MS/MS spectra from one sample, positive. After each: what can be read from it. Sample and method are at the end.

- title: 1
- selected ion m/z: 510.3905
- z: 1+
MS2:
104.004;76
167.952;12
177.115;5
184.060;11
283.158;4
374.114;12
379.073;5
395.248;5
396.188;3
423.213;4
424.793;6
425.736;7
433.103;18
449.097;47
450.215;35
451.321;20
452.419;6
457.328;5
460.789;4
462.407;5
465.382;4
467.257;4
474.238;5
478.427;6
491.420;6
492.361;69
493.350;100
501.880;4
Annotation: Tentative composition C26H57NO6P+. Observed at 10.1 min.

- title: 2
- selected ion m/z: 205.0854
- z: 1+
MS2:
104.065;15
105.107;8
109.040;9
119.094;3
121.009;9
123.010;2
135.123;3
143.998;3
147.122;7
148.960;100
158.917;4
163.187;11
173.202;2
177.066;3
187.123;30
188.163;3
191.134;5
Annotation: Tentative composition C12H13O3+. This scan alone may not settle the call. Some main peaks are unassigned, so the spectrum may be mixed. Observed at 10.2 min.

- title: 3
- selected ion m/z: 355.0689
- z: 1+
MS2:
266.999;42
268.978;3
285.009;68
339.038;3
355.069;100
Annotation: Reads as siloxane background ion. Observed at 10.2 min.

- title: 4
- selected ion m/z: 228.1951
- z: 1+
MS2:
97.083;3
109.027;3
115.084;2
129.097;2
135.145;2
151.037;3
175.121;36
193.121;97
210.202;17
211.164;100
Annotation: Ion formula C13H26NO2+; adduct and structure open. This scan alone may not settle the call. Some main peaks are unassigned, so the spectrum may be mixed. Observed at 10.3 min.

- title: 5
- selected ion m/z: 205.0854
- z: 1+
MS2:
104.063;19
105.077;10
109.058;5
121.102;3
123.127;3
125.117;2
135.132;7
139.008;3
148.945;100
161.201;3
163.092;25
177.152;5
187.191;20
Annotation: Tentative composition C12H13O3+. This scan alone may not settle the call. Some main peaks are unassigned, so the spectrum may be mixed. Observed at 10.3 min.

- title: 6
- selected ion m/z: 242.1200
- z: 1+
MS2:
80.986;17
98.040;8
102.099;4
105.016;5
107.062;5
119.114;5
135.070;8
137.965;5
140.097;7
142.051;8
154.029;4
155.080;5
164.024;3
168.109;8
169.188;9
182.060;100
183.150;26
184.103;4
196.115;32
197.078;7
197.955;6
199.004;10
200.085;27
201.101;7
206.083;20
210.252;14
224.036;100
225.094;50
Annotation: Tentative composition C12H20NO2S+. This scan alone may not settle the call. Some main peaks are unassigned, so the spectrum may be mixed. Observed at 10.4 min.

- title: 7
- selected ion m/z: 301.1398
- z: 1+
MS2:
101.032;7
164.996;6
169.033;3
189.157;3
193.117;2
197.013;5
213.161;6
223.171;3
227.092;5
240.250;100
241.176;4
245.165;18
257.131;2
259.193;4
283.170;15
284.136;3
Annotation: Ion formula C16H22NaO4+; adduct and structure open. This ion alone may not settle the call. Observed at 10.5 min.

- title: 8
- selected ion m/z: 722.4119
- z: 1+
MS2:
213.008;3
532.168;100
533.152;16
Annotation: Tentative composition C42H57N3NaO6+. This scan alone may not settle the call. Some main peaks are unassigned, so the spectrum may be mixed. Observed at 10.5 min.

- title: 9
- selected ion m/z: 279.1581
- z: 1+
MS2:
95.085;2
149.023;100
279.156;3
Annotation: [M+H]+ of C16H22O4; a weak lead is Dibutyl phthalate, CCCCOC(=O)c1ccccc1C(=O)OCCCC or something close to it. Likely class: Benzene and substituted derivatives. Observed at 10.5 min.
Structure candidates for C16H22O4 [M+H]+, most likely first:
Dibutyl phthalate, CCCCOC(=O)c1ccccc1C(=O)OCCCC, p=52%
Diisobutyl phthalate, CC(C)COC(=O)c1ccccc1C(=O)OCC(C)C, p=7%
MEHP, CCCCC(CC)COC(=O)c1ccccc1C(=O)O, p=5%
not listed, p=36%
Peak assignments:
m/z 149.023 C8H5O3+
m/z 279.156 C16H23O4+ (precursor)

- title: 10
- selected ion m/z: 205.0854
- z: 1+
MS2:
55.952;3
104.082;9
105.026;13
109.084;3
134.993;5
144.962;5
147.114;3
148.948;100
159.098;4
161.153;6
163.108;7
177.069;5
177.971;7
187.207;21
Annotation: Tentative composition C12H13O3+. This scan alone may not settle the call. Some main peaks are unassigned, so the spectrum may be mixed. Observed at 10.7 min.

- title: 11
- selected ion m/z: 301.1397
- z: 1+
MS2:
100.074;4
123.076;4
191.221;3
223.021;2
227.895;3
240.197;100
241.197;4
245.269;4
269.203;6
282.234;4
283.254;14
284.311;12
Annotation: Tentative composition C16H22NaO4+. This scan alone may not settle the call. Observed at 10.8 min.

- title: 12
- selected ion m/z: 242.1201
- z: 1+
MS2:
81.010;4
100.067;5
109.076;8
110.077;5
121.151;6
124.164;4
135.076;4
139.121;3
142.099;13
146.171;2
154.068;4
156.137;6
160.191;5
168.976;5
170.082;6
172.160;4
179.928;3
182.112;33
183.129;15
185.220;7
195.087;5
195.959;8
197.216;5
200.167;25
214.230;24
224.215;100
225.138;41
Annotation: Tentative composition C12H20NO2S+. This scan alone may not settle the call. Some main peaks are unassigned, so the spectrum may be mixed. Observed at 10.9 min.

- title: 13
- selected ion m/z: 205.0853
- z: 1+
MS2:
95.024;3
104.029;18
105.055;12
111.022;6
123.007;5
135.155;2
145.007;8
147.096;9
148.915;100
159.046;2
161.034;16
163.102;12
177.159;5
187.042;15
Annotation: Tentative composition C12H13O3+. This scan alone may not settle the call. Some main peaks are unassigned, so the spectrum may be mixed. Observed at 10.9 min.

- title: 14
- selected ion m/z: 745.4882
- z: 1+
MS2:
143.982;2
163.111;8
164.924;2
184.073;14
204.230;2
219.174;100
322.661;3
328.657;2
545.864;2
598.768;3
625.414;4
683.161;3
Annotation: Tentative composition C44H65N4O6+. This ion alone may not settle the call. Observed at 10.9 min.
Peak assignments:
m/z 163.111 C11H15O+
m/z 219.174 C15H23O+

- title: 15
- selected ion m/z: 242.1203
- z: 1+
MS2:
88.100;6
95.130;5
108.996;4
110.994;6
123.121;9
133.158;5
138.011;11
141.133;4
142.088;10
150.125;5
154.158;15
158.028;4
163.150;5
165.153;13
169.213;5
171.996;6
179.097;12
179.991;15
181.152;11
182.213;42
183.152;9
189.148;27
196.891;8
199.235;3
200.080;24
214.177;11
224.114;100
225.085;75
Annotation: Tentative composition C12H20NO2S+. This scan alone may not settle the call. Some main peaks are unassigned, so the spectrum may be mixed. Observed at 11.0 min.

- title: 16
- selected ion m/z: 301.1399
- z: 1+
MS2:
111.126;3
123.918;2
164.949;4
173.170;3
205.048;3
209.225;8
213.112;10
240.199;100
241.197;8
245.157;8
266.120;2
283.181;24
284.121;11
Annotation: Tentative composition C16H22NaO4+. This scan alone may not settle the call. Observed at 11.1 min.

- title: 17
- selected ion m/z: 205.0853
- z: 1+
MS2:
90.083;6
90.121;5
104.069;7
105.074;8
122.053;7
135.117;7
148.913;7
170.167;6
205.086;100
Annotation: Ion formula C12H13O3+; adduct and structure open. This scan alone may not settle the call. Observed at 11.1 min.

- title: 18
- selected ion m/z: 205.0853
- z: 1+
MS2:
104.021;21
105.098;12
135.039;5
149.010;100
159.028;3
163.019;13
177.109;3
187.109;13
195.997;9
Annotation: Tentative composition C12H13O3+. This scan alone may not settle the call. Some main peaks are unassigned, so the spectrum may be mixed. Observed at 11.1 min.

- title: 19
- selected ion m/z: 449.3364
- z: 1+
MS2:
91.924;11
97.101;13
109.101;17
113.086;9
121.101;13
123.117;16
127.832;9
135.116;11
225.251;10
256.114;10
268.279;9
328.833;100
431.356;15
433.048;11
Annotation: Tentative composition C26H45N2O4+. This scan alone may not settle the call. Observed at 11.2 min.

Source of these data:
Instrument: LTQ Velos ETD
Method: LC-MS/MS lipidomics positive mode
Run type: pooled QC
Data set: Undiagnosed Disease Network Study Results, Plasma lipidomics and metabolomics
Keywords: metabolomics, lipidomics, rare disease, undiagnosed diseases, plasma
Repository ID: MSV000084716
